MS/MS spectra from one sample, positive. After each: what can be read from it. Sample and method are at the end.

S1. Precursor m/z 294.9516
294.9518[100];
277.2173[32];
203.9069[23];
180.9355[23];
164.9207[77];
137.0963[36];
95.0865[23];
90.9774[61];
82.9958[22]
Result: Reads as inorganic or metal-containing ion. A better scan would help confirm this. (p = 0.78) The spectrum may be mixed. Retention 876 s. Energy setting: 25.

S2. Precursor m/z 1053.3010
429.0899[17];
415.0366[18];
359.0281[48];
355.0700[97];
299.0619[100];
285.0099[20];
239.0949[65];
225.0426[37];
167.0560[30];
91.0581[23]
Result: Reads as siloxane background ion. (p = 0.95). Retention 878 s. Energy setting: 25.

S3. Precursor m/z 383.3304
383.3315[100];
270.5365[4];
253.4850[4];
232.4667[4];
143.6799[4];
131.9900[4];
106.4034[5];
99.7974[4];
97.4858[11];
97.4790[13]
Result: Best ion formula, uncertain: C27H43O+. A better scan would help confirm this. Retention 878 s. Energy setting: 25.

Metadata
Sample origin: Homo sapiens
Mass spectrometer: Thermo Q Exactive Orbitrap
Run details: blank or medium control
Run details: material: renal cancer cells; method: positive ion mode; extract: methanol-chloroform lipid extraction; medium: DMEM with 10% fetal bovine serum; strain: RCC4; genotype: control shRNA (shNC)
Study: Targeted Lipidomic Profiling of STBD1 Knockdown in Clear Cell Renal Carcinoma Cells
